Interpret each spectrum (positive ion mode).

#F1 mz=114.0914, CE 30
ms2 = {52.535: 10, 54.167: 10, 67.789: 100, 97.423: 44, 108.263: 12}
Best ion formula, uncertain: C6H12NO+. This scan alone may not settle the call. Much of the strong signal is not assigned to this ion. Eluted at 9.9 min.

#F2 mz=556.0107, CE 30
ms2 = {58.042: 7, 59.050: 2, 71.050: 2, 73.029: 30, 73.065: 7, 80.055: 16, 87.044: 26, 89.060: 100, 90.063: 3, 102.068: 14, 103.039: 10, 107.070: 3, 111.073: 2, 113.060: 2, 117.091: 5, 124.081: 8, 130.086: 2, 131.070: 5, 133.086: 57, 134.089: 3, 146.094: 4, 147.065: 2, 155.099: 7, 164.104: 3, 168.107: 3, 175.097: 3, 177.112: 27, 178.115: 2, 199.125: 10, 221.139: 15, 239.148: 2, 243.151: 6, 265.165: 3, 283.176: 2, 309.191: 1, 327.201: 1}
Small ions: 89.060 C4H9O2+, 87.044 C4H7O2+, 73.029 C3H5O2+. Commonly read as 89.060 (polyethylene glycol unit), though other structures fit. Formula: undetermined. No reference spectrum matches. The spectrum may be mixed. Eluted at 9.9 min.

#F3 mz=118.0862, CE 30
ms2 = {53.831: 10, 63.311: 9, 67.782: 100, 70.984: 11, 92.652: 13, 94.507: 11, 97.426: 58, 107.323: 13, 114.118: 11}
Best ion formula, uncertain: C5H12NO2+. This scan alone may not settle the call. Much of the strong signal is not assigned to this ion. Eluted at 9.9 min.

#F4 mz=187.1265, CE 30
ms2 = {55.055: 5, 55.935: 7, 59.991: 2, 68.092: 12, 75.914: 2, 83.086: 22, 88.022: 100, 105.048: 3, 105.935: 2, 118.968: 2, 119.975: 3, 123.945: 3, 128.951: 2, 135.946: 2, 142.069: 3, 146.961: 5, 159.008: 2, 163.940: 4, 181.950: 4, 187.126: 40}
Fragment formulas: 88.022 C3H6NS+, 83.086 C6H11+, 55.055 C4H7+. [M+H]+ of C9H18N2S; a weak lead is 3-cyclohexyl-1,1-dimethylthiourea, CN(C)C(=S)NC1CCCCC1 or something close to it. Eluted at 9.9 min.
Candidates for C9H18N2S [M+H]+, with the chance of each: 3-cyclohexyl-1,1-dimethylthiourea, CN(C)C(=S)NC1CCCCC1 (0.46); none of these (0.54)

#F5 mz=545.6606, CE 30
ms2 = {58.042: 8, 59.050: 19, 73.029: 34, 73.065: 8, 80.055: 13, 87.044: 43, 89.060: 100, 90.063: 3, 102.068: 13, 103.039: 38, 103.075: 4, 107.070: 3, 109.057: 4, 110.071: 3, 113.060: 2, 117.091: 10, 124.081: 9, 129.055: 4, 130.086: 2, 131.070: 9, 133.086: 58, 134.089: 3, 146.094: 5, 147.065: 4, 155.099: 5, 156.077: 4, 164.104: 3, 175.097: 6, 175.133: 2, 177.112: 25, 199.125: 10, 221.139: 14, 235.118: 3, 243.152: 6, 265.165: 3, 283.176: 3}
Small ions: 103.039 C4H7O3+, 89.060 C4H9O2+, 87.044 C4H7O2+. Commonly read as 89.060 (polyethylene glycol unit), though other structures fit. Formula: undetermined. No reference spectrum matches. The spectrum may be mixed. Eluted at 9.9 min.

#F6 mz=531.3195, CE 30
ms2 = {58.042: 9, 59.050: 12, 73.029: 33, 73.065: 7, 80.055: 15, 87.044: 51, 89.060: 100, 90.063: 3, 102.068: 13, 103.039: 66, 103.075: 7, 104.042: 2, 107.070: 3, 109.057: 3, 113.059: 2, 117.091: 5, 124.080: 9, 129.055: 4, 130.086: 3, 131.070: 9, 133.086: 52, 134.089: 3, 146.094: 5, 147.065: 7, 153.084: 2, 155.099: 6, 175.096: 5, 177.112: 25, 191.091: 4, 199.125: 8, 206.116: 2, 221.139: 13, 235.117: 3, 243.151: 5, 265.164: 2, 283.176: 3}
Small ions: 103.039 C4H7O3+, 89.060 C4H9O2+, 87.044 C4H7O2+. Commonly read as 89.060 (polyethylene glycol unit), though other structures fit. Formula: undetermined. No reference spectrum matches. The spectrum may be mixed. Eluted at 9.9 min.

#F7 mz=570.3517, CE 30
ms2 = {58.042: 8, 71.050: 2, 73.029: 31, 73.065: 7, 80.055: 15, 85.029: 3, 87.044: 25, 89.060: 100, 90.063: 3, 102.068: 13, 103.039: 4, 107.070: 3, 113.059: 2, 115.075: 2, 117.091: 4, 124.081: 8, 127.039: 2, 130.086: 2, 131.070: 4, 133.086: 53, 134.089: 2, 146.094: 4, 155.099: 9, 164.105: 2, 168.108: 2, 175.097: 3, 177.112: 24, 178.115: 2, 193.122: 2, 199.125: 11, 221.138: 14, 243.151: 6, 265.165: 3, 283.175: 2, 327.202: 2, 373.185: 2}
Likely multiply charged ion. This ion alone may not settle the call. The spectrum may be mixed. Eluted at 10.0 min.

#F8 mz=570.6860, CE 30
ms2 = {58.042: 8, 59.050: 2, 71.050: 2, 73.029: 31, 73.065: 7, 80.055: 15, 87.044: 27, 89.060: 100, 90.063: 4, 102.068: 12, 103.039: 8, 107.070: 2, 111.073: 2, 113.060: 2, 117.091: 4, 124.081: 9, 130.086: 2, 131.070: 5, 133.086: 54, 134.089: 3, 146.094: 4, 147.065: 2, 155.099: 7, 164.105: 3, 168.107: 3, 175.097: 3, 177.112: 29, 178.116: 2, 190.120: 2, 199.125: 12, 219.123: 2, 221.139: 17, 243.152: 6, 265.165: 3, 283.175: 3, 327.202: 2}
Small ions: 89.060 C4H9O2+, 87.044 C4H7O2+, 73.029 C3H5O2+. Commonly read as 89.060 (polyethylene glycol unit), though other structures fit. Formula: undetermined. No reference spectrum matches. The spectrum may be mixed. Eluted at 10.0 min.

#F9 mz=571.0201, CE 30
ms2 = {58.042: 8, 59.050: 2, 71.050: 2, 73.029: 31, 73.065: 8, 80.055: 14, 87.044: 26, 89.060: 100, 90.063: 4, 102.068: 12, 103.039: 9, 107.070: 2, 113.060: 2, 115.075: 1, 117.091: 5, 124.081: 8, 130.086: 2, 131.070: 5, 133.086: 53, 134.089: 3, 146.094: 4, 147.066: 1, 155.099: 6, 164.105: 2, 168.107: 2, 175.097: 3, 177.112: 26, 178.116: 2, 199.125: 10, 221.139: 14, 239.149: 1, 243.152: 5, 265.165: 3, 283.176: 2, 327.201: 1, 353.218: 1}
Small ions: 89.060 C4H9O2+, 87.044 C4H7O2+, 73.029 C3H5O2+. Commonly read as 89.060 (polyethylene glycol unit), though other structures fit. Formula: undetermined. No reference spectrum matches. The spectrum may be mixed. Eluted at 10.0 min.

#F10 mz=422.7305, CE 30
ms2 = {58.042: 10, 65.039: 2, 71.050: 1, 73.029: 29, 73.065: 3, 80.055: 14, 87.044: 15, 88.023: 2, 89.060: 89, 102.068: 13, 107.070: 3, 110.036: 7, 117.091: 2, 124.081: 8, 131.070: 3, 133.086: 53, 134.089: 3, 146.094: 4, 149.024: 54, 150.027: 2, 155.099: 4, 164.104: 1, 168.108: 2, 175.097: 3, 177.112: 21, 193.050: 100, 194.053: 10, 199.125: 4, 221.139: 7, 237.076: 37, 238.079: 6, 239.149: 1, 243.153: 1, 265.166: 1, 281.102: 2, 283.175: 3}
Small ions: 89.060 C4H9O2+, 87.044 C4H7O2+, 73.029 C3H5O2+. Commonly read as 89.060 (polyethylene glycol unit), though other structures fit. Formula: undetermined. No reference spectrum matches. Eluted at 10.0 min.

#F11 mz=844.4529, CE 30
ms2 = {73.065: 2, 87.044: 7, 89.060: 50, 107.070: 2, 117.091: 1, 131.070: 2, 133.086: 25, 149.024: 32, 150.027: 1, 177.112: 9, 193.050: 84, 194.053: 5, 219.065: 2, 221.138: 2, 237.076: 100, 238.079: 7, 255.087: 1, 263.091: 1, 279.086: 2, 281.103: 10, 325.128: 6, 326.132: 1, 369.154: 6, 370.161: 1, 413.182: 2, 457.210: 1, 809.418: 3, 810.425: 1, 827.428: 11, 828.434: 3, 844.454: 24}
Losses from the precursor: NH3 to 827.428. Small ions: 89.060 C4H9O2+, 87.044 C4H7O2+. Commonly read as 89.060 (polyethylene glycol unit), though other structures fit. Formula: undetermined. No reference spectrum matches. Eluted at 10.0 min.

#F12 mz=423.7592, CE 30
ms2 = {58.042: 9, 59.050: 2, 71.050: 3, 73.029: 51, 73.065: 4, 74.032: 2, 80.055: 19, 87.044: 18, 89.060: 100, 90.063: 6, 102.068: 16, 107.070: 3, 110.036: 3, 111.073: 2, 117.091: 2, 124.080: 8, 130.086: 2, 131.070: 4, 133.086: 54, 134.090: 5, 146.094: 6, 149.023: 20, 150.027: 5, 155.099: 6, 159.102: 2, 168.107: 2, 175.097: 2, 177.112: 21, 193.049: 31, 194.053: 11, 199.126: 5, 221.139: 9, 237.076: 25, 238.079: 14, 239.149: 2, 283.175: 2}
Small ions: 89.060 C4H9O2+, 87.044 C4H7O2+, 73.029 C3H5O2+. Commonly read as 89.060 (polyethylene glycol unit), though other structures fit. Formula: undetermined. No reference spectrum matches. The spectrum may be mixed. Eluted at 10.0 min.

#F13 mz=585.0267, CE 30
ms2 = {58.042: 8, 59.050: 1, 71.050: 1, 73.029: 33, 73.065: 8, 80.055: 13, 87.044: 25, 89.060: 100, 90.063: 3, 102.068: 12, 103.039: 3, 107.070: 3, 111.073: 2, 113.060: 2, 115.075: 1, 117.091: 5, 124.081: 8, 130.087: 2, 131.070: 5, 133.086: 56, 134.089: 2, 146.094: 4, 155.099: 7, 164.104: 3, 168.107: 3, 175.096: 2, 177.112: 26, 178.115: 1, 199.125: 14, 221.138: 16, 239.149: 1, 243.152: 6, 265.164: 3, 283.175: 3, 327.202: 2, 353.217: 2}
Likely multiply charged ion. This ion alone may not settle the call. The spectrum may be mixed. Eluted at 10.0 min.

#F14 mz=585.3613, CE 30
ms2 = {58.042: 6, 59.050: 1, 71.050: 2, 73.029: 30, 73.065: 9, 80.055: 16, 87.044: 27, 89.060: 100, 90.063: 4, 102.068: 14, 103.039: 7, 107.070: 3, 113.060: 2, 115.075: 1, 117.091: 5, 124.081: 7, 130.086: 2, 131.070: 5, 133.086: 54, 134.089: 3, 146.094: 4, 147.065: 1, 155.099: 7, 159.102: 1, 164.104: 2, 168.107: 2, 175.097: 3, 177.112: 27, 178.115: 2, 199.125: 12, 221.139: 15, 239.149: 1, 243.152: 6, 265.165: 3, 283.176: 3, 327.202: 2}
Small ions: 89.060 C4H9O2+, 87.044 C4H7O2+, 73.029 C3H5O2+. Commonly read as 89.060 (polyethylene glycol unit), though other structures fit. Formula: undetermined. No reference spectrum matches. The spectrum may be mixed. Eluted at 10.1 min.

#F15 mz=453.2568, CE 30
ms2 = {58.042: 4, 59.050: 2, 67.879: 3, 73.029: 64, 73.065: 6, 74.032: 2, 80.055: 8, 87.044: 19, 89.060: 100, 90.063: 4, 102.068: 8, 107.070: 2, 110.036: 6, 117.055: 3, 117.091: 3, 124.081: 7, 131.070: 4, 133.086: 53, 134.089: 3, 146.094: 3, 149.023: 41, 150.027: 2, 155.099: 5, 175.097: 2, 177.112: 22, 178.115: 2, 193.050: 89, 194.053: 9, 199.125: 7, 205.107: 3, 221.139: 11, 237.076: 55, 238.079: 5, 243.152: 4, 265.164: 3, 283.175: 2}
Likely multiply charged ion. This ion alone may not settle the call. The spectrum may be mixed. Eluted at 10.1 min.

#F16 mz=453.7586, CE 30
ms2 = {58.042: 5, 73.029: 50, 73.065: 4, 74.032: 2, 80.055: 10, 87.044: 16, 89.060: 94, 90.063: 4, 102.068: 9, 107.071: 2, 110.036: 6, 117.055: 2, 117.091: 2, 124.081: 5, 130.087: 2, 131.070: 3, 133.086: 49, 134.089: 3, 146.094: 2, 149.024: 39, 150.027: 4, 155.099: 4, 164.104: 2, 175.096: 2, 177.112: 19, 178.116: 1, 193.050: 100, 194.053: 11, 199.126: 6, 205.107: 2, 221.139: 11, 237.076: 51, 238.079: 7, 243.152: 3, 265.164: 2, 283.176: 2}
Small ions: 89.060 C4H9O2+, 87.044 C4H7O2+, 73.029 C3H5O2+. Commonly read as 89.060 (polyethylene glycol unit), though other structures fit. Formula: undetermined. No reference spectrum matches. The spectrum may be mixed. Eluted at 10.1 min.

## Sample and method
MS platform: Thermo Scientific Q Exactive Plus
MassIVE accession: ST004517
